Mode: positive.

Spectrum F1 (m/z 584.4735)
very strong, >50%: [89.0598 [C4H9O2+]	133.0860 [C6H13O3+]]
medium, 5-20%: [177.1123 [C8H17O4+]	371.2277 [C16H35O9+]]
weak, <5%: [59.0495	87.0440	327.2008]
-> Tentatively CCCCCCCCCCCCCCOCCOCCOCCOCCOCCOCCOCCOCCO or a related isomer (C30H62O9, [M+NH4]+). Retention time: 454 s.
Structure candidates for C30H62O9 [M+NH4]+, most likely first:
  CCCCCCCCCCCCCCOCCOCCOCCOCCOCCOCCOCCOCCO: 0.60
  something else: 0.40

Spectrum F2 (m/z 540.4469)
very strong, >50%: [89.0598	133.0860]
strong, 20-50%: [327.2014 [C14H31O8+]]
medium, 5-20%: [177.1121]
weak, <5%: [283.1743]
-> Tentatively CCCCCCCCCCCCCCOCCOCCOCCOCCOCCOCCOCCO or a related isomer (C28H58O8, [M+NH4]+). Retention time: 455 s.
Structure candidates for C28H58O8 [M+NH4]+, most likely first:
  CCCCCCCCCCCCCCOCCOCCOCCOCCOCCOCCOCCO: 0.60
  something else: 0.40

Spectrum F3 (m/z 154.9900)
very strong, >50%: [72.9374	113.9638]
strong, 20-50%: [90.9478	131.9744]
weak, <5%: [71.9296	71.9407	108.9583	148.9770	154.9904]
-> Likely inorganic or metal-containing ion. Retention time: 456 s.

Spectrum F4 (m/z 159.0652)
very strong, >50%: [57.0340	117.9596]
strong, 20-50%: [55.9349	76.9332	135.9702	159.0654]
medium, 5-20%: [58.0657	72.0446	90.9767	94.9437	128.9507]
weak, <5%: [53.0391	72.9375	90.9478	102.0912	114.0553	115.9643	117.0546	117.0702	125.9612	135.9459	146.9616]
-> Likely formula C7H10O4 ([M+H]+, ion C7H11O4+). Retention time: 457 s.

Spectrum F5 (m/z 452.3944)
very strong, >50%: [89.0598	133.0860]
strong, 20-50%: [239.1492 [C10H23O6+]]
medium, 5-20%: [177.1122]
weak, <5%: [57.0703	107.0703	126.0201	195.1230]
-> [M+NH4]+ of C24H50O6; probably CCCCCCCCCCCCCCOCCOCCOCCOCCOCCO or a near isomer. Retention time: 458 s.
Structure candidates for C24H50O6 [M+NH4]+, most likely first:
  CCCCCCCCCCCCCCOCCOCCOCCOCCOCCO: 0.75
  something else: 0.25

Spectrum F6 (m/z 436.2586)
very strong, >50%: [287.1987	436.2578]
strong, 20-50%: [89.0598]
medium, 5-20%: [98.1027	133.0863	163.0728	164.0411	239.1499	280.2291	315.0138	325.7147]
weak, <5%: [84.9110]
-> Fragments with one fitting formula: 133.0863 C6H13O3+, 89.0598 C4H9O2+. Possible markers: 89.0598 (polyethylene glycol unit). Retention time: 459 s.

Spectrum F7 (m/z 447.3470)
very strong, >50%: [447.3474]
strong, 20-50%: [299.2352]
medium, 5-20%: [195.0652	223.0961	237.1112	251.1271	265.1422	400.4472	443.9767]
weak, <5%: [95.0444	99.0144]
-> Ion formula probably C28H47O4+. A better scan would help confirm this. Retention time: 459 s.

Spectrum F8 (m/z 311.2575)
very strong, >50%: [71.0859 [C5H11+]	81.0701 [C6H9+]	95.0857 [C7H11+]	99.0804 [C6H11O+]]
strong, 20-50%: [67.0546 [C5H7+]	121.1012 [C9H13+]	147.1168 [C11H15+]	279.2318 [C18H31O2+ (loss of CH4O)]]
medium, 5-20%: [55.0548 [C4H7+]	57.0704 [C4H9+]	69.0701 [C5H9+]	97.1012 [C7H13+]	107.0859 [C8H11+]	109.1012 [C8H13+]	125.0965 [C8H13O+]	133.1012 [C10H13+]	135.1171 [C10H15+]	153.1271 [C10H17O+]	165.1275 [C11H17O+]	243.2115 [C18H27+ (loss of CH8O3)]	261.2224 [C18H29O+ (loss of CH6O2)]	311.2576 [C19H35O3+ precursor]]
-> Tentatively the lipid FA 18:2;O methyl ester (C19H34O3, [M+H]+). Retention time: 463 s.

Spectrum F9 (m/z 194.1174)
very strong, >50%: [135.0441 [C8H7O2+ (loss of C3H9N)]	194.1176 [C11H16NO2+ precursor]]
strong, 20-50%: [58.0656 [C3H8N+]]
weak, <5%: [89.0597	107.0492 [C7H7O+ (loss of C4H9NO)]]
-> Tentatively (4-carboxyphenyl)methyl-trimethylazanium, C[N+](C)(C)Cc1ccc(C(=O)O)cc1 (C11H16NO2, [M]+). Retention time: 463 s.
Structure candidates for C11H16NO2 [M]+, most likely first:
  (4-carboxyphenyl)methyl-trimethylazanium, C[N+](C)(C)Cc1ccc(C(=O)O)cc1: 0.58
  (3-carboxyphenyl)methyl-trimethylazanium, C[N+](C)(C)Cc1cccc(C(=O)O)c1: 0.06
  something else: 0.36

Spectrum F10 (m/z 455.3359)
very strong, >50%: [455.3349 [C24H48NaO6+ precursor]]
strong, 20-50%: [115.0367 [C3H8NaO3+]	165.0911 [C10H13O2+]]
medium, 5-20%: [90.9769	155.0103	325.2118	354.3790]
weak, <5%: [109.1014 [C8H13+]	421.0690]
-> Ion formula probably C24H48NaO6+. A better scan would help confirm this. Retention time: 464 s.
Structure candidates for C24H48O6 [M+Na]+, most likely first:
  3-(2,3-Dihydroxypropoxy)-2-hydroxypropyl stearate, CCCCCCCCCCCCCCCCCC(=O)OCC(O)COCC(O)CO: 0.07
  something else: 0.93

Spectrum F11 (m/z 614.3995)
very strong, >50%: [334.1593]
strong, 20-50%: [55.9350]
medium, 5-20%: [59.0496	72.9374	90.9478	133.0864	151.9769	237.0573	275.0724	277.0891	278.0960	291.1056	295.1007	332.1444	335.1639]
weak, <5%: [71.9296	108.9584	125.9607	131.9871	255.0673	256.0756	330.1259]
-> Fragments with one fitting formula: 133.0864 C6H13O3+, 59.0496 C3H7O+. Retention time: 465 s.

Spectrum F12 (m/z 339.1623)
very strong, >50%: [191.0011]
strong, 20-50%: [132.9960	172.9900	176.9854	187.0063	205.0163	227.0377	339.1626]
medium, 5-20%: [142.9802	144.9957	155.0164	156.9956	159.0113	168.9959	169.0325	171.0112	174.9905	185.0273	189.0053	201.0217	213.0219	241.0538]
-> Not annotated. Retention time: 465 s.

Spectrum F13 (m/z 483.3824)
very strong, >50%: [483.3823 [C30H52NaO3+ precursor]]
medium, 5-20%: [89.0599	133.0859	321.2776]
weak, <5%: [62.0843	115.0364 [C3H8NaO3+]	144.8168	190.8933	197.9180	372.4456	419.0553	453.3728]
-> Ion formula probably C30H52NaO3+. A better scan would help confirm this. Retention time: 466 s.

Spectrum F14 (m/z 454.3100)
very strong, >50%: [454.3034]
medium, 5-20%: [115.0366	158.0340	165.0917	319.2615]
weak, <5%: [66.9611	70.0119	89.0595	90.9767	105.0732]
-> Fragments with one fitting formula: 165.0917 C10H13O2+, 89.0595 C4H9O2+. Possible markers: 89.0595 (polyethylene glycol unit). Retention time: 467 s.

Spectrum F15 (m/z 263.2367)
very strong, >50%: [81.0701 [C6H9+]	95.0855 [C7H11+]	245.2263 [C18H29+ (loss of H2O)]	263.2371 [C18H31O+ precursor]]
strong, 20-50%: [67.0546 [C5H7+]	109.1012 [C8H13+]	121.1013 [C9H13+]	123.1169 [C9H15+]	133.1013 [C10H13+]	147.1169 [C11H15+]]
medium, 5-20%: [57.0704 [C4H9+]	69.0701 [C5H9+]	83.0857 [C6H11+]	93.0699 [C7H9+]	105.0702 [C8H9+]	107.0858 [C8H11+]	119.0858 [C9H11+]	135.1169 [C10H15+]	149.1325 [C11H17+]	161.1324 [C12H17+]	163.1487 [C12H19+]	175.1479 [C13H19+ (loss of C5H12O)]]
-> Composition C18H31O+; not identified further. Retention time: 468 s.

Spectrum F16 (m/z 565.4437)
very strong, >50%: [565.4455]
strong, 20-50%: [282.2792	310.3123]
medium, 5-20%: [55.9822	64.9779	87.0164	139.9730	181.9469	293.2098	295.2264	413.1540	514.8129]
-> Ion formula probably C32H62NaO6+. A better scan would help confirm this. Retention time: 468 s.

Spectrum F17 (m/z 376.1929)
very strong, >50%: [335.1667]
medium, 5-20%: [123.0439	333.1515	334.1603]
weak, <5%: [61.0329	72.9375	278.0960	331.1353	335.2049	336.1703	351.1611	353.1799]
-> Fragments with one fitting formula: 123.0439 C7H7O2+. Candidate ion formulas, none certain: C21H30NO3S+ (score 0.13, explains 63%). Retention time: 468 s.

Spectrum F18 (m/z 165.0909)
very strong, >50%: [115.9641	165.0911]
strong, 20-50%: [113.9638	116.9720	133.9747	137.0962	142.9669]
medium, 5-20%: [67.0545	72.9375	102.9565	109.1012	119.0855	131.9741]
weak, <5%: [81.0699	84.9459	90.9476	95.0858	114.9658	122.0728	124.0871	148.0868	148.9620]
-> Ion formula probably C10H13O2+. Some main peaks are unassigned, so the spectrum may be mixed. Retention time: 475 s.

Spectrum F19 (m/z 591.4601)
very strong, >50%: [591.4624 [C34H64NaO6+ precursor]]
strong, 20-50%: [59.0495 [C3H7O+]	293.2090 [C16H30NaO3+]	321.2399 [C18H34NaO3+]]
medium, 5-20%: [381.7290	503.5448	515.7534]
weak, <5%: [77.9086	271.1112]
-> Ion formula probably C34H64NaO6+. A better scan would help confirm this. Retention time: 475 s.
Structure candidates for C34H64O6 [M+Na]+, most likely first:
  4,7-di(nonanoyloxy)heptyl nonanoate, CCCCCCCCC(=O)OCCCC(CCCOC(=O)CCCCCCCC)OC(=O)CCCCCCCC: 0.10
  something else: 0.90

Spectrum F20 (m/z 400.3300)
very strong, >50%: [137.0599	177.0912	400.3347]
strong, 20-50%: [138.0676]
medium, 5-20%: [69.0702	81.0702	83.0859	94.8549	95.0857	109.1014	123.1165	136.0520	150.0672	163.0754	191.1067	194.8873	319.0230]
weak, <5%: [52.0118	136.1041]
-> Fragments with one fitting formula: 123.1165 C9H15+, 109.1014 C8H13+, 95.0857 C7H11+, 83.0859 C6H11+, 81.0702 C6H9+, 69.0702 C5H9+. Retention time: 482 s.

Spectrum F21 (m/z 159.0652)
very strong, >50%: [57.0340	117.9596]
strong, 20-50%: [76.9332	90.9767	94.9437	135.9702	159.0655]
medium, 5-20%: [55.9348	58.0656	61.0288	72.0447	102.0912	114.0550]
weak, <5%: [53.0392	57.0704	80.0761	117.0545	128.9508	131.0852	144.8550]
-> Ion formula probably C7H11O4+. Retention time: 487 s.

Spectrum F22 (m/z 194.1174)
very strong, >50%: [135.0441 [C8H7O2+ (loss of C3H9N)]	194.1177 [C11H16NO2+ precursor]]
strong, 20-50%: [58.0656 [C3H8N+]]
weak, <5%: [107.0489 [C7H7O+ (loss of C4H9NO)]]
-> Tentatively (4-carboxyphenyl)methyl-trimethylazanium, C[N+](C)(C)Cc1ccc(C(=O)O)cc1 (C11H16NO2, [M]+). Retention time: 495 s.
Structure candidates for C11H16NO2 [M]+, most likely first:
  (4-carboxyphenyl)methyl-trimethylazanium, C[N+](C)(C)Cc1ccc(C(=O)O)cc1: 0.58
  (3-carboxyphenyl)methyl-trimethylazanium, C[N+](C)(C)Cc1cccc(C(=O)O)c1: 0.06
  something else: 0.36

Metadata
Organism or sample type: Mus musculus
MS platform: Q Exactive
Extract: methanol-water (1:1)
Material: esophagus
Method: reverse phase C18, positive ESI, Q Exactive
Title: ABX 3D Mouse Plates 1-16
